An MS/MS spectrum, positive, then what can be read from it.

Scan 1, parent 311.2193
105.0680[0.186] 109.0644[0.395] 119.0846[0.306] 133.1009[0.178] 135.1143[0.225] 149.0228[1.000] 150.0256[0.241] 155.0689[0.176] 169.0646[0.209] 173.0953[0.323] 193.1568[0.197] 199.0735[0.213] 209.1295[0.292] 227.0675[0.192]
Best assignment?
Ion formula C18H31O4+; adduct and structure open. This scan alone may not settle the call. Retention 425 s. Collision energy 22.

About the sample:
Sample origin: Homo sapiens
Instrument: Agilent 6550 QTOF
Material: follicular fluid
Method: RPLC positive mode
Clinical group: unexplained infertility
Sample: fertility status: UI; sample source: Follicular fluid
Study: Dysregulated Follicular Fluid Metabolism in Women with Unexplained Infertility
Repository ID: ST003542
